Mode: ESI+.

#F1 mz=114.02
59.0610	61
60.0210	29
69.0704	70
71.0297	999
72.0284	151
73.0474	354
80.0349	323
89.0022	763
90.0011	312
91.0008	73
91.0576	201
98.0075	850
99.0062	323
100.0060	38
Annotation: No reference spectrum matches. No confident formula. Elutes at 21.7 min.

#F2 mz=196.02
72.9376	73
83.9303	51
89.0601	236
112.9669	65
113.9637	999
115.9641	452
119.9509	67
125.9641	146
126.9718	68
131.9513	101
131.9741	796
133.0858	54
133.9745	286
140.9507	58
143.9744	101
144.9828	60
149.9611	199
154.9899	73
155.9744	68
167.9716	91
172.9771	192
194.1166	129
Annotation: Likely inorganic or metal-containing ion. Elutes at 21.8 min.

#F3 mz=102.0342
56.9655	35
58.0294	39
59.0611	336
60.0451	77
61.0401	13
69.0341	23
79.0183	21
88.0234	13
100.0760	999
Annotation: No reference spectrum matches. No confident formula. Elutes at 21.8 min.

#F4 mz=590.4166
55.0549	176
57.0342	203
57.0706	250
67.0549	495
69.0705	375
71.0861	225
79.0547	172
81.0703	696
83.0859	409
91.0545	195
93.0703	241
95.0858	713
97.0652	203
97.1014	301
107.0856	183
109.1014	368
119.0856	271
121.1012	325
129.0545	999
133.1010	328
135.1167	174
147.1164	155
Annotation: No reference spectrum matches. No confident formula. Fragments with one fitting formula: 135.1167 C10H15+, 133.1010 C10H13+, 121.1012 C9H13+, 119.0856 C9H11+, 109.1014 C8H13+, 107.0856 C8H11+, 97.1014 C7H13+, 97.0652 C6H9O+, 95.0858 C7H11+, 93.0703 C7H9+, 91.0545 C7H7+, 83.0859 C6H11+, 81.0703 C6H9+, 79.0547 C6H7+, 71.0861 C5H11+, 69.0705 C5H9+, 67.0549 C5H7+, 57.0706 C4H9+, 55.0549 C4H7+. Elutes at 21.8 min.

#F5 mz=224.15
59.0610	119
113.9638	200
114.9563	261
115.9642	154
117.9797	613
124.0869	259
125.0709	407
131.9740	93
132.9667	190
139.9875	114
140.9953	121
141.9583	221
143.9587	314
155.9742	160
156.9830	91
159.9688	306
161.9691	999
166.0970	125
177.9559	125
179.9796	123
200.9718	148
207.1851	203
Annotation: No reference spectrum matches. No confident formula. Fragments with one fitting formula: 125.0709 C6H9N2O+, 124.0869 C6H10N3+, 59.0610 C2H7N2+. Elutes at 21.8 min.

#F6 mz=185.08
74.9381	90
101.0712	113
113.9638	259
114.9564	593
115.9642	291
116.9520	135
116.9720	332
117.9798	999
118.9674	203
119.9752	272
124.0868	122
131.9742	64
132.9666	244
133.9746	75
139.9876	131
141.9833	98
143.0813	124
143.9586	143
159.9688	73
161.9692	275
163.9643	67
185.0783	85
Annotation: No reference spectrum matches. No confident formula. Fragments with one fitting formula: 124.0868 C6H10N3+. Elutes at 21.8 min.

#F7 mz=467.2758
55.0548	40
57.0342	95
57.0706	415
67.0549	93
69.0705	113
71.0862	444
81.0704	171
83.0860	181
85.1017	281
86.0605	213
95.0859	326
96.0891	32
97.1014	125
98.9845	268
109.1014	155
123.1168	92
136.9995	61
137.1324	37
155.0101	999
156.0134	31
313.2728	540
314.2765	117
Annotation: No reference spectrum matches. No confident formula. Fragments with one fitting formula: 123.1168 C9H15+, 109.1014 C8H13+, 97.1014 C7H13+, 95.0859 C7H11+, 86.0605 C4H8NO+, 85.1017 C6H13+, 83.0860 C6H11+, 81.0704 C6H9+, 71.0862 C5H11+, 69.0705 C5H9+, 67.0549 C5H7+, 57.0706 C4H9+, 57.0342 C3H5O+. Elutes at 21.8 min.

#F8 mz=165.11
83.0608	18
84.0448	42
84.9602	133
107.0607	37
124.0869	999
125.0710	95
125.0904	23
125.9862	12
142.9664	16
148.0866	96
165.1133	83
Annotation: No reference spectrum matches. No confident formula. Elutes at 21.8 min.

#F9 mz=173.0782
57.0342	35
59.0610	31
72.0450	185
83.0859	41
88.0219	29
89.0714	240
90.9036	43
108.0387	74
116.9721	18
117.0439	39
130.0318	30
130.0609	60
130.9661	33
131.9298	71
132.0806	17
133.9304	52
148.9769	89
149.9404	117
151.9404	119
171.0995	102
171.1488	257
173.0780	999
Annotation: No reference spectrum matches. No confident formula. Elutes at 21.8 min.

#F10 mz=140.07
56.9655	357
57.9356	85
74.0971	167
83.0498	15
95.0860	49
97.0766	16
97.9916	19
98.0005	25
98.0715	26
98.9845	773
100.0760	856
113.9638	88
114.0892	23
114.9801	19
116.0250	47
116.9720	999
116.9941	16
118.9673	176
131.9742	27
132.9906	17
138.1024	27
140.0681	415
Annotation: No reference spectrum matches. No confident formula. Fragments with one fitting formula: 100.0760 C5H10NO+, 74.0971 C4H12N+. Elutes at 21.8 min.

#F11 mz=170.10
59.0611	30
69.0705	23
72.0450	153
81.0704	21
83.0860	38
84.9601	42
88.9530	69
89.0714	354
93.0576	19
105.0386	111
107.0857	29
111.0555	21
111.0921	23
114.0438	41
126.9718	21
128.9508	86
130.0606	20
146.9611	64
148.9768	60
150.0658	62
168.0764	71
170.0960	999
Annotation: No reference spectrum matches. No confident formula. Fragments with one fitting formula: 107.0857 C8H11+, 89.0714 C3H9N2O+, 83.0860 C6H11+, 81.0704 C6H9+, 69.0705 C5H9+, 59.0611 C2H7N2+. Elutes at 21.8 min.

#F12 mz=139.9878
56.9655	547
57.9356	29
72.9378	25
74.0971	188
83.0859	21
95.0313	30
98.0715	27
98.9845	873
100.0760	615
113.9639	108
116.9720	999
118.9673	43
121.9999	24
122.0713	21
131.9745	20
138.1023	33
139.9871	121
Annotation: Likely inorganic or metal-containing ion. A better scan would help confirm this. Elutes at 21.8 min.

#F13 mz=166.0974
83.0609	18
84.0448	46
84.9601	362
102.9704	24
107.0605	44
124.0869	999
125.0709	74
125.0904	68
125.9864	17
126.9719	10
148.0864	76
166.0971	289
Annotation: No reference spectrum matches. No confident formula. Fragments with one fitting formula: 125.0709 C6H9N2O+, 124.0869 C6H10N3+. Elutes at 21.9 min.

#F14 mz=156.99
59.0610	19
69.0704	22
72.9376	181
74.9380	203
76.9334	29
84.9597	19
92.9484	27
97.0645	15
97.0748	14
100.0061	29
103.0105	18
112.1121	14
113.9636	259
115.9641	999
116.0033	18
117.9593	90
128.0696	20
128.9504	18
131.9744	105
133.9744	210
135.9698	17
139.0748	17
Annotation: Likely inorganic or metal-containing ion. Elutes at 21.9 min.

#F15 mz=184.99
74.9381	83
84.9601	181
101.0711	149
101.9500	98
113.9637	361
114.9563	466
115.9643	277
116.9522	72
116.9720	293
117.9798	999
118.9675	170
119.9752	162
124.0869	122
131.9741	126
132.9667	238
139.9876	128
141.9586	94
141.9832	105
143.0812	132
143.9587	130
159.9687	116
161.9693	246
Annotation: Likely inorganic or metal-containing ion. Elutes at 21.9 min.

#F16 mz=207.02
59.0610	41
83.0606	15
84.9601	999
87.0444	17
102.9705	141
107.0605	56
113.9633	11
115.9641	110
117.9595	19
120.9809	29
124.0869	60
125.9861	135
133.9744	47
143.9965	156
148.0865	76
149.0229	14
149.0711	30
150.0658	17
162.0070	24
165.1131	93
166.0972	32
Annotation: Reads as calcium adduct ion (CaC8H9NO3+). Elutes at 21.9 min.

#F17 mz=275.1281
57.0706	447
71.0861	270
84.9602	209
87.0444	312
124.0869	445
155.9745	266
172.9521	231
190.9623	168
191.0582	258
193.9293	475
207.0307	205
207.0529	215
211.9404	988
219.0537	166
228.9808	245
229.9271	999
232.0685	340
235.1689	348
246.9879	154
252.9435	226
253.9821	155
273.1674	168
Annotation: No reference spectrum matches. No confident formula. Fragments with one fitting formula: 124.0869 C6H10N3+, 87.0444 C4H7O2+, 71.0861 C5H11+. Elutes at 21.9 min.

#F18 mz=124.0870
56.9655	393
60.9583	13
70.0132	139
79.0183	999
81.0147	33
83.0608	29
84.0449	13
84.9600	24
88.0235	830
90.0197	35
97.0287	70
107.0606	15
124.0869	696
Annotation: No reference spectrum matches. No confident formula. Elutes at 21.9 min.

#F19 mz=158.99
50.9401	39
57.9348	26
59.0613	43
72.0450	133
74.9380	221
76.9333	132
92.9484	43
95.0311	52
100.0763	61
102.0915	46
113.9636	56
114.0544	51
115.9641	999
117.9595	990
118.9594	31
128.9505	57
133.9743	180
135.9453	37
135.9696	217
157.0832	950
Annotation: Likely inorganic or metal-containing ion. Elutes at 21.9 min.

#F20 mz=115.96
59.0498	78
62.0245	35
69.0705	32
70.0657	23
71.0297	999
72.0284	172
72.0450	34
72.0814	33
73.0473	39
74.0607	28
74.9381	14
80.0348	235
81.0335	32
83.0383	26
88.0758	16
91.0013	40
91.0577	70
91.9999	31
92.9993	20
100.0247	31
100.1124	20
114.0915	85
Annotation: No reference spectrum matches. No confident formula. Elutes at 21.9 min.

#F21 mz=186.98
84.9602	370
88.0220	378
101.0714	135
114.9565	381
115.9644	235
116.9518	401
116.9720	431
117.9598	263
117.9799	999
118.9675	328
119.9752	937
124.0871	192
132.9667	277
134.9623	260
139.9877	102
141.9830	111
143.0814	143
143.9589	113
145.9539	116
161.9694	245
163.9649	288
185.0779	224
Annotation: Likely inorganic or metal-containing ion. Elutes at 21.9 min.

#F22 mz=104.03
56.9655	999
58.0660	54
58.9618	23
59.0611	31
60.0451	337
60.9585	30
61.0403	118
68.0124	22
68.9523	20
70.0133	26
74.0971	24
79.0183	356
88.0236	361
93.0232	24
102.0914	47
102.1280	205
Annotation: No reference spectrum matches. No confident formula. Elutes at 21.9 min.

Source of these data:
Organism or sample type: Nostoc punctiforme
Instrument: Q Exactive
Preparation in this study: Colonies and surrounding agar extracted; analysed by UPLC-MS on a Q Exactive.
Sample metadata: extract: colony and surrounding agar; strain: ATCC 29133 (PCC 73102); genotype: pks2 knockout; medium: BG110 agar (no nitrogen)
Data set: Nostoc punctiforme ATCC 29133
